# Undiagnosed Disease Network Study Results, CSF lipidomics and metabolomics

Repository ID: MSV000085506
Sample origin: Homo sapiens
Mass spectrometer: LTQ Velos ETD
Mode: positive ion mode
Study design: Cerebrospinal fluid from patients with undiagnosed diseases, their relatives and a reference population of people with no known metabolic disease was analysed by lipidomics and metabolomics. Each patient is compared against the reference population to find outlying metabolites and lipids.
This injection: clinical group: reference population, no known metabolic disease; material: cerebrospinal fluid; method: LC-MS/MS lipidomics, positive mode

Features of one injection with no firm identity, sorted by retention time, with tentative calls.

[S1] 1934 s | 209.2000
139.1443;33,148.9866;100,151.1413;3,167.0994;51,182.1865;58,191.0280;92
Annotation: Best ion formula, uncertain: C13H25N2+. This scan alone may not settle the call. Some main peaks are unassigned, so the spectrum may be mixed.

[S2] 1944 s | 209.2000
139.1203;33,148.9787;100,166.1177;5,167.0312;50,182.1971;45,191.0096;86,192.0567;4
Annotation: Best ion formula, uncertain: C13H25N2+. This scan alone may not settle the call. Some main peaks are unassigned, so the spectrum may be mixed.

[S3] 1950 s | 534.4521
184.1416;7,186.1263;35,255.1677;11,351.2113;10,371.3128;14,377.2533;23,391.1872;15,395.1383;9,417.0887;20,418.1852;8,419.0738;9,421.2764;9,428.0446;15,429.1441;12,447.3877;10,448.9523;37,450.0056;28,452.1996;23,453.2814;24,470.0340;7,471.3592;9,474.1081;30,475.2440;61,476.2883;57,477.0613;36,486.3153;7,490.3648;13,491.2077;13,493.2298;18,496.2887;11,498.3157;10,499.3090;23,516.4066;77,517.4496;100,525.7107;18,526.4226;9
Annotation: Best ion formula, uncertain: C33H60NO4+.

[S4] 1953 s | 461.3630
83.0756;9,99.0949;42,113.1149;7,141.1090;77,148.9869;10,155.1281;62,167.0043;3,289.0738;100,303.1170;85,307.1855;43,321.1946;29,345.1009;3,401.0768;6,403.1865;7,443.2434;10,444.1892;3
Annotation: Best ion formula, uncertain: C29H49O4+. This scan alone may not settle the call. Some main peaks are unassigned, so the spectrum may be mixed.

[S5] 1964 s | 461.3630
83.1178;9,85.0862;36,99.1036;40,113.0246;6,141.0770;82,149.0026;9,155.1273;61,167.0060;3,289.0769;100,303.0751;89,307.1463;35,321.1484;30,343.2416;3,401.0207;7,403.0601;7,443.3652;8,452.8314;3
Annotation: Best ion formula, uncertain: C29H49O4+. This scan alone may not settle the call. Some main peaks are unassigned, so the spectrum may be mixed.

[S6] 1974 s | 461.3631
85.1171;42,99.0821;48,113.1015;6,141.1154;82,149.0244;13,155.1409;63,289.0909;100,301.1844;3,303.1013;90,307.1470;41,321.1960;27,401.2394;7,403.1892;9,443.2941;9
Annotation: Best ion formula, uncertain: C29H49O4+. This scan alone may not settle the call. Some main peaks are unassigned, so the spectrum may be mixed.

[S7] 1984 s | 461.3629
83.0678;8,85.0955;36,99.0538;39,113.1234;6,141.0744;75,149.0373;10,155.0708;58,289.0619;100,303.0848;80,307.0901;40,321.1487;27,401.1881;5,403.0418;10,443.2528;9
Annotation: Best ion formula, uncertain: C29H49O4+. This ion alone may not settle the call. Some main peaks are unassigned, so the spectrum may be mixed.

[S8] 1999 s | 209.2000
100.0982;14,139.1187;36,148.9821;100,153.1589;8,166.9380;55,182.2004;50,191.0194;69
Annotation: Best ion formula, uncertain: C13H25N2+. This scan alone may not settle the call. Some main peaks are unassigned, so the spectrum may be mixed.

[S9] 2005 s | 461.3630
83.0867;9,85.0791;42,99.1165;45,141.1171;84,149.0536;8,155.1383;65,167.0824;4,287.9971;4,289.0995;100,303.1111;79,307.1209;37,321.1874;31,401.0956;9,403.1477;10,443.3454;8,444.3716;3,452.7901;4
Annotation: Low-mass fragments fit 99.1165 C7H15+, 83.0867 C6H11+. Formula: undetermined. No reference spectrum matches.

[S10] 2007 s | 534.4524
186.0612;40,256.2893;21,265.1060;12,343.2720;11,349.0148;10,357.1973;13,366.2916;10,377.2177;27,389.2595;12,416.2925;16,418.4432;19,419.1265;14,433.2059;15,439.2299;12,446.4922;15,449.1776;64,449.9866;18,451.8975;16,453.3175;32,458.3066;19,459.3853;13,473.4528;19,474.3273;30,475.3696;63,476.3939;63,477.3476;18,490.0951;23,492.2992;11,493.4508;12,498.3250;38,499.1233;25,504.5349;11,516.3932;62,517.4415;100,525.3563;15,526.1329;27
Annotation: Best ion formula, uncertain: C33H60NO4+. This scan alone may not settle the call.

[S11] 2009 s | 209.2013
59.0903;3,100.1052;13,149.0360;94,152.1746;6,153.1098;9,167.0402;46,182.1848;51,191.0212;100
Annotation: Best ion formula, uncertain: C13H25N2+. This scan alone may not settle the call. Some main peaks are unassigned, so the spectrum may be mixed.

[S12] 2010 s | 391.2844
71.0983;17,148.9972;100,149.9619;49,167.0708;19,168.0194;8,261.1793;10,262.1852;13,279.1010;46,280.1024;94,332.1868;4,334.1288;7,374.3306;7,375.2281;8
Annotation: Best ion formula, uncertain: C24H39O4+. This scan alone may not settle the call. Some main peaks are unassigned, so the spectrum may be mixed.

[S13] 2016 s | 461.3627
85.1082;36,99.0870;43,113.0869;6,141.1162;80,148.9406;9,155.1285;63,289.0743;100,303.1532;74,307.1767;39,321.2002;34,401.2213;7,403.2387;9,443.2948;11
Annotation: Best ion formula, uncertain: C29H49O4+. This ion alone may not settle the call. Some main peaks are unassigned, so the spectrum may be mixed.

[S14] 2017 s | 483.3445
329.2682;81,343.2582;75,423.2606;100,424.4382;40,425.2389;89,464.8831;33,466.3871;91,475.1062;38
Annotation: Best ion formula, uncertain: C29H48NaO4+. This ion alone may not settle the call.

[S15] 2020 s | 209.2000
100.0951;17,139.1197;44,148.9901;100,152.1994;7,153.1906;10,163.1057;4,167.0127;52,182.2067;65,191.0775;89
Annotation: Reads as siloxane background ion. This scan alone may not settle the call. Estimated probability 0.87.

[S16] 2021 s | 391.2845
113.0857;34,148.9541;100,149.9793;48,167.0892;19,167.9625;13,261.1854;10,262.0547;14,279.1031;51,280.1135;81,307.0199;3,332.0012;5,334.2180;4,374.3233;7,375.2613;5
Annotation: Best ion formula, uncertain: C24H39O4+. This scan alone may not settle the call. Some main peaks are unassigned, so the spectrum may be mixed.
